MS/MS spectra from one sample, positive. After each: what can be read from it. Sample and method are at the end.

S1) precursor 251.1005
251.101[734] "precursor";
233.128[100];
204.102[64];
193.097[89] "C10H13N2O2+ (H3NaO2 lost)";
188.071[126];
163.123[262];
154.084[182] "C6H13NNaO2+ (C4H3NO2 lost)";
152.032[170] "C5H7NNaO3+ (C5H9NO lost)";
148.048[94];
147.044[1000] "C9H7O2+ (CH9N2NaO2 lost)";
138.053[243] "C5H9NNaO2+ (C5H7NO2 lost)";
105.102[94] "C4H13N2O+ (C6H3NaO3 lost)";
88.076[63] "C4H10NO+ (C6H6NNaO3 lost)";
70.065[102] "C4H8N+ (C6H8NNaO4 lost)"
Ion C10H16N2NaO4+, likely [M+Na]+ of C10H16N2O4; structure open. Another ion of the same compound would help confirm this. Retention 1.0 min.

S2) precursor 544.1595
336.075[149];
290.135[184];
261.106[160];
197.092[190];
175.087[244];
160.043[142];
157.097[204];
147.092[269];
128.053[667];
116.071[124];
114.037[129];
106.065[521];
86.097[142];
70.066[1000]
By mass alone: 157.097 C7H13N2O2+, 147.092 C9H11N2+, 116.071 C5H10NO2+, 106.065 C7H8N+, 86.097 C5H12N+, 70.066 C4H8N+. Candidate ion formulas, none certain: C22H30N3O11S+ (score 0.15, explains 100%). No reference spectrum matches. Retention 0.9 min.

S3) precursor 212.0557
212.056[40] "precursor";
194.045[108] "C9H8NO4+ (H2O lost)";
166.050[264] "C8H8NO3+ (CH2O2 lost)";
150.063[134];
149.060[1000];
139.058[88];
138.055[946] "C7H8NO2+ (C2H2O3 lost)";
135.117[52];
110.060[120] "C6H8NO+ (C3H2O4 lost)";
109.065[40];
107.086[51];
106.037[56];
105.034[613] "C7H5O+ (C2H5NO4 lost)";
70.066[43]
The ion is C9H10NO5+. Retention 1.2 min.

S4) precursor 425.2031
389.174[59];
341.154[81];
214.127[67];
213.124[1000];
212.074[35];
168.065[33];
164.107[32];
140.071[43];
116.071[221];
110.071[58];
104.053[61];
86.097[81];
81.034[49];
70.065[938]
By mass alone: 116.071 C5H10NO2+, 110.071 C5H8N3+, 86.097 C5H12N+, 70.065 C4H8N+. No formula scored well. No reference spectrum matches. Retention 1.4 min.

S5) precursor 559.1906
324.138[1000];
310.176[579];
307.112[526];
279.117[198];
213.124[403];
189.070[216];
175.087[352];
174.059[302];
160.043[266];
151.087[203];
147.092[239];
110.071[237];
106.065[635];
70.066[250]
By mass alone: 151.087 C8H11N2O+, 147.092 C9H11N2+, 110.071 C5H8N3+, 106.065 C7H8N+, 70.066 C4H8N+. Candidate ion formulas, none certain: C23H35N4O8S2+ (score 0.12, explains 100%). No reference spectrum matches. Retention 1.1 min.

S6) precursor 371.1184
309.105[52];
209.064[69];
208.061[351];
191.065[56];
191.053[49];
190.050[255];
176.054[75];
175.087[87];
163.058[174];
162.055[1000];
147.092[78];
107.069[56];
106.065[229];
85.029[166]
Ion C16H20NO9+, likely [M+H]+ of C16H19NO9; structure open. The selected precursor is its M+1 isotope peak. Retention 1.4 min.

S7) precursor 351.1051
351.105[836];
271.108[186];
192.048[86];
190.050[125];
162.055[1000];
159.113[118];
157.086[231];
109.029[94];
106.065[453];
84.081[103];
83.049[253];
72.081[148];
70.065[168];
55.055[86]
By mass alone: 159.113 C7H15N2O2+, 157.086 C8H13O3+, 109.029 C6H5O2+, 106.065 C7H8N+, 84.081 C5H10N+, 83.049 C5H7O+, 72.081 C4H10N+, 70.065 C4H8N+, 55.055 C4H7+. Candidate ion formulas, none certain: C13H23N2O5S2+ (score 0.10, explains 94%). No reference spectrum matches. Retention 1.6 min.

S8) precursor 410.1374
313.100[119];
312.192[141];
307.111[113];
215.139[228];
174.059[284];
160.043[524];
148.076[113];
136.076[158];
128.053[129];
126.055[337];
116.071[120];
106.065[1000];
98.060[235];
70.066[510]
By mass alone: 136.076 C8H10NO+, 126.055 C6H8NO2+, 116.071 C5H10NO2+, 106.065 C7H8N+, 98.060 C5H8NO+, 70.066 C4H8N+. Candidate ion formulas, none certain: C18H24N3O6S+ (score 0.10, explains 89%). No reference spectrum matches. Retention 1.5 min.

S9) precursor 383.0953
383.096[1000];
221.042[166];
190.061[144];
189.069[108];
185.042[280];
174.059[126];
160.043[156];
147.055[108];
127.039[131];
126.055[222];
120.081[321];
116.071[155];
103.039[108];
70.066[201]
Neutral losses: C6H10O5 to 221.042. By mass alone: 127.039 C6H7O3+, 126.055 C6H8NO2+, 120.081 C8H10N+, 116.071 C5H10NO2+, 103.039 C4H7O3+, 70.066 C4H8N+. No formula scored well. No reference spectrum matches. Retention 1.0 min.

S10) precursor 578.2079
218.082[91] "C12H12NO3+";
200.071[309] "C12H10NO2+";
172.076[118] "C11H10NO+";
152.071[234] "C8H10NO2+";
145.050[346] "C6H9O4+";
134.060[147] "C8H8NO+";
127.039[1000] "C6H7O3+";
110.060[532] "C6H8NO+";
109.029[120] "C6H5O2+";
103.039[537] "C4H7O3+";
99.044[166] "C5H7O2+";
97.029[196] "C5H5O2+";
85.029[570] "C4H5O2+";
81.034[102] "C5H5O+"
Ion C24H36NO15+, likely [M+H]+ of C24H35NO15; structure open. Retention 1.2 min.

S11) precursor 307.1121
307.111[1000] "precursor";
279.116[152] "C14H19N2O2S+ (CO lost)";
262.090[141] "C14H16NO2S+ (CH3NO lost)";
261.106[212] "C14H17N2OS+ (CH2O2 lost)";
227.118[116] "C14H15N2O+ (CH4O2S lost)";
216.084[148] "C13H14NS+ (C2H5NO3 lost)";
189.069[384] "C7H13N2O2S+ (C8H6O lost)";
175.087[382] "C10H11N2O+ (C5H8O2S lost)";
147.092[407] "C9H11N2+ (C6H8O3S lost)";
132.081[142] "C9H10N+ (C6H9NO3S lost)";
116.071[127] "C5H10NO2+ (C10H9NOS lost)";
106.065[283] "C7H8N+";
91.054[133] "C7H7+";
87.026[166] "C4H7S+"
Ion C15H19N2O3S+, likely [M+H]+ of C15H18N2O3S; structure open. Retention 1.1 min.

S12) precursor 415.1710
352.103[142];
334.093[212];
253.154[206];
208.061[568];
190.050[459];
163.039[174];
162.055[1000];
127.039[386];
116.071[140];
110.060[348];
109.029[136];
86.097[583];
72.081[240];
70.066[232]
By mass alone: 127.039 C6H7O3+, 116.071 C5H10NO2+, 110.060 C6H8NO+, 109.029 C6H5O2+, 86.097 C5H12N+, 72.081 C4H10N+, 70.066 C4H8N+. Candidate ion formulas, none certain: C18H27N2O9+ (score 0.33, explains 94%). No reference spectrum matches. Retention 1.3 min.

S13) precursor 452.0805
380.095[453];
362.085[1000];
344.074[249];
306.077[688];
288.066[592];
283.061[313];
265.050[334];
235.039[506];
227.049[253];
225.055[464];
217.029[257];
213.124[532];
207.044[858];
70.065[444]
Candidate ion formulas, none certain: C23H18NO7S+ (score 0.89, explains 94%). If right, neutral C23H17NO7S, [M+H]+. Assuming C23H18NO7S+: fragment formulas: 380.095 C21H18NO4S+, 362.085 C21H16NO3S+, 344.074 C21H14NO2S+, 306.077 C18H12NO4+, 288.066 C18H10NO3+, 283.061 C16H11O5+, 265.050 C16H9O4+, 225.055 C14H9O3+, 70.065 C4H8N+. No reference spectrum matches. Retention 1.1 min.

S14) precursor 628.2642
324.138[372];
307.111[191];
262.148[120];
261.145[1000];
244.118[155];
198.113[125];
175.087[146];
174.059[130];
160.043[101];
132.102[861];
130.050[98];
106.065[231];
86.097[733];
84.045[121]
By mass alone: 132.102 C6H14NO2+, 130.050 C5H8NO3+, 106.065 C7H8N+, 86.097 C5H12N+, 84.045 C4H6NO+. No formula scored well. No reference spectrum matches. Retention 1.1 min.

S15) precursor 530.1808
261.106[185] "C14H17N2OS+";
208.061[372] "C10H10NO4+";
190.050[187] "C10H8NO3+";
175.087[385] "C10H11N2O+";
174.059[322] "C7H12NO2S+";
162.055[460] "C9H8NO2+";
160.043[401] "C6H10NO2S+";
147.092[264] "C9H11N2+";
144.066[323] "C6H10NO3+";
128.053[409] "C6H10NS+";
126.055[326] "C6H8NO2+";
106.065[1000] "C7H8N+";
97.029[174] "C5H5O2+";
91.892[185]
Ion formula probably C22H32N3O10S+. The call may need more than this one scan. Retention 1.5 min.

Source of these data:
Sample origin: Mus musculus
Instrument: Q Exactive
Preparation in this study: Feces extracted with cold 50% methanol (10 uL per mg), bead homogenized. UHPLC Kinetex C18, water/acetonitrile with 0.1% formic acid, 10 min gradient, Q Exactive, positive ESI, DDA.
Method: C18 positive mode DDA Q Exactive
Material: feces
Study: Maternal Infant Mouse Antibiotics
Tags: antibiotics, milk
MassIVE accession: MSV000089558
